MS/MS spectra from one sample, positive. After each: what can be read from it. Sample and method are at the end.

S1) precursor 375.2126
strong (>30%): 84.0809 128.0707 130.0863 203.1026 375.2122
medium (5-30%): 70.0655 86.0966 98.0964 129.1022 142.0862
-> Small ions: 142.0862 C7H12NO2+, 130.0863 C6H12NO2+, 129.1022 C6H13N2O+, 128.0707 C6H10NO2+, 98.0964 C6H12N+, 86.0966 C5H12N+, 84.0809 C5H10N+, 70.0655 C4H8N+. Often a marker: 84.0809 (lysine or pipecolate immonium); isomers are possible. Ranked ion formulas (unconfirmed): C17H31N2O7+ (score 0.38, explains 88%). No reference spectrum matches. RT = 0.6 min

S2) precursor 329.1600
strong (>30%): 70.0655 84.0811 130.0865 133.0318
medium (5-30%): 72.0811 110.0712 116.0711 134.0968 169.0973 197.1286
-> Small ions: 169.0973 C8H13N2O2+, 134.0968 C9H12N+, 130.0865 C6H12NO2+, 116.0711 C5H10NO2+, 110.0712 C5H8N3+, 84.0811 C5H10N+, 72.0811 C4H10N+, 70.0655 C4H8N+. Often a marker: 110.0712 (histidine immonium), 84.0811 (lysine or pipecolate immonium), 70.0655 (proline immonium); isomers are possible. No confident formula. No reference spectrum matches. RT = 0.7 min

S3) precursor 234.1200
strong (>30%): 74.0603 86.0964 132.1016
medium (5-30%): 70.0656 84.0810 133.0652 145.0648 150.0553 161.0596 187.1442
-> Small ions: 132.1016 C6H14NO2+, 86.0964 C5H12N+, 84.0810 C5H10N+, 74.0603 C3H8NO+, 70.0656 C4H8N+. Often a marker: 86.0964 (leucine or isoleucine immonium), 84.0810 (lysine or pipecolate immonium), 70.0656 (proline immonium); isomers are possible. No confident formula. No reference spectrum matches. RT = 0.7 min

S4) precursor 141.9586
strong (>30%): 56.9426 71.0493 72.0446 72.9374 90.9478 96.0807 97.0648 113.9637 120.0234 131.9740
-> Reads as iron adduct ion (FeC3H4NO2+). RT = 0.6 min

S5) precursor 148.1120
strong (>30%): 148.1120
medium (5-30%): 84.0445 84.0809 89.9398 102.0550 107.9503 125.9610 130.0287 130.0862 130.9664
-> Ion formula C10H14N+; adduct and structure open. May be an in-source fragment. RT = 0.6 min

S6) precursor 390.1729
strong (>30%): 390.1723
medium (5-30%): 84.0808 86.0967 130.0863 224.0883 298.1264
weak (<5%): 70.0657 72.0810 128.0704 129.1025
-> Small ions: 130.0863 C6H12NO2+, 129.1025 C6H13N2O+, 128.0704 C6H10NO2+, 86.0967 C5H12N+, 84.0808 C5H10N+, 72.0810 C4H10N+, 70.0657 C4H8N+. Often a marker: 86.0967 (leucine or isoleucine immonium), 84.0808 (lysine or pipecolate immonium), 70.0657 (proline immonium); isomers are possible. No confident formula. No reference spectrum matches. RT = 0.6 min

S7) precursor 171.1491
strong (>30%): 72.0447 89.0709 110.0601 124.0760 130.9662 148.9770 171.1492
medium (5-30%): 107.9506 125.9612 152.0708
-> Tentatively 3-Cyclohexyl-1,1-dimethylurea, CN(C)C(=O)NC1CCCCC1 (C9H18N2O, [M+H]+). RT = 0.7 min

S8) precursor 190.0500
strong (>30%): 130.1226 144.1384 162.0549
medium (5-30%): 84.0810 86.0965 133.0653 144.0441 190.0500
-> Tentatively Kynurenic acid, O=C(O)c1cc(=O)c2ccccc2[nH]1 (C10H7NO3, [M+H]+). RT = 0.7 min

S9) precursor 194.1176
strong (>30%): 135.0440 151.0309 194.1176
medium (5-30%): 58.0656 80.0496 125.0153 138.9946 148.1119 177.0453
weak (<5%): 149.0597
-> Likely formula C11H15NO2 ([M+H]+, ion C11H16NO2+). RT = 0.6 min.
Fragment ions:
- 58.0656 C3H8N+
- 80.0496 C5H6N+
- 135.0440 C8H7O2+
- 148.1119 C10H14N+
- 149.0597 C9H9O2+
- 194.1176 C11H16NO2+ precursor

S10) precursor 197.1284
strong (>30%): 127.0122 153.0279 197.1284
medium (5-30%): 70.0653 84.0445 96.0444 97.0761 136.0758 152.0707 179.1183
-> Ion formula C10H17N2O2+; adduct and structure open. RT = 0.7 min.
Fragment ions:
- 70.0653 C4H8N+
- 84.0445 C4H6NO+
- 96.0444 C5H6NO+
- 97.0761 C5H9N2+
- 136.0758 C8H10NO+
- 152.0707 C8H10NO2+
- 179.1183 C10H15N2O+
- 197.1284 C10H17N2O2+ precursor
Possible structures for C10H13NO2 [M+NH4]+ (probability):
- 0.23 Salsolinol, CC1NCCc2cc(O)c(O)cc21
- 0.05 N-Methylnorsalsolinol, CN1CCc2cc(O)c(O)cc2C1
- 0.04 3,4-Methylenedioxyamphetamine (MDA), CC(N)Cc1ccc2c(c1)OCO2
- 0.68 not listed

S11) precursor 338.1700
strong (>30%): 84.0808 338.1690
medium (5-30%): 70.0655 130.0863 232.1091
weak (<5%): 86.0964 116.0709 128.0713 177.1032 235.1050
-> Likely formula C16H23N3O5 ([M+H]+, ion C16H24N3O5+). A better scan would help confirm this. RT = 0.7 min.
Fragment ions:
- 70.0655 C4H8N+
- 84.0808 C5H10N+
- 86.0964 C5H12N+
- 116.0709 C5H10NO2+
- 128.0713 C6H10NO2+
- 130.0863 C6H12NO2+
- 232.1091 C14H16O3+•
- 338.1690 C16H24N3O5+ precursor

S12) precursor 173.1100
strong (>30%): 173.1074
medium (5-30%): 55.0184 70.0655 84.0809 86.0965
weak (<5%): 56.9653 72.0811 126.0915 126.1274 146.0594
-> Small ions: 126.1274 C8H16N+, 86.0965 C5H12N+, 84.0809 C5H10N+, 72.0811 C4H10N+, 70.0655 C4H8N+. Often a marker: 86.0965 (leucine or isoleucine immonium), 84.0809 (lysine or pipecolate immonium), 70.0655 (proline immonium); isomers are possible. Ranked ion formulas (unconfirmed): C8H17N2S+ (score 0.09, explains 34%). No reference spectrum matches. RT = 0.7 min

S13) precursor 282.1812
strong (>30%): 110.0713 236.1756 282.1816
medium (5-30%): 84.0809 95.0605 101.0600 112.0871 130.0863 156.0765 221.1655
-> [M+H]+ of C14H23N3O3; probably 3-(1H-imidazol-5-yl)-2-(octanoylamino)propanoic acid, CCCCCCCC(=O)NC(Cc1cnc[nH]1)C(=O)O or a near isomer. Class: Carboxylic acids and derivatives. RT = 0.7 min.
Fragment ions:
- 84.0809 C5H10N+
- 95.0605 C5H7N2+
- 101.0600 C5H9O2+
- 110.0713 C5H8N3+
- 112.0871 C5H10N3+
- 130.0863 C6H12NO2+
- 156.0765 C6H10N3O2+
- 221.1655 C13H21N2O+
- 236.1756 C13H22N3O+
- 282.1816 C14H24N3O3+ precursor
Possible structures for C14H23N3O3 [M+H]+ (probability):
- 0.21 3-(1H-imidazol-5-yl)-2-(octanoylamino)propanoic acid, CCCCCCCC(=O)NC(Cc1cnc[nH]1)C(=O)O
- 0.79 not listed

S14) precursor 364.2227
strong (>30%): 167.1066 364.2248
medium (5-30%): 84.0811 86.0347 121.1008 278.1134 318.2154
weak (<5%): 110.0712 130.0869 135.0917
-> Ion formula probably C19H30N3O4+. A better scan would help confirm this. RT = 0.6 min.
Fragment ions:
- 84.0811 C5H10N+
- 110.0712 C5H8N3+
- 121.1008 C9H13+
- 130.0869 C6H12NO2+
- 135.0917 C8H11N2+
- 167.1066 C10H15O2+
- 278.1134 C13H16N3O4+
- 364.2248 C19H30N3O4+ precursor

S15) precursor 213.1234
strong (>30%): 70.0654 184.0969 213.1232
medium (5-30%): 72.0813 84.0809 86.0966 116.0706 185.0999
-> Tentatively Pro-Pro, O=C(O)C1CCCN1C(=O)C1CCCN1 or a related isomer (C10H16N2O3, [M+H]+). RT = 0.7 min.
Fragment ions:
- 70.0654 C4H8N+
- 72.0813 C4H10N+
- 84.0809 C5H10N+
- 86.0966 C5H12N+
- 116.0706 C5H10NO2+
- 184.0969 C9H14NO3+
- 213.1232 C10H17N2O3+ precursor
Possible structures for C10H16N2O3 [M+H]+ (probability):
- 0.53 Pro-Pro, O=C(O)C1CCCN1C(=O)C1CCCN1
- 0.47 not listed

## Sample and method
Source: Mus musculus
Mass spectrometer: Q Exactive
Sample: method: C18 reverse phase, positive mode, Q Exactive; strain: C57BL/6N; extract: methanol-water (1:1); treatment: MV; latitude and longitude as deposited: 42.06 N, 87.67 W; material: stool; sleep: sleep deprivation; time: surgery
Dataset: ONR Primary - Stool
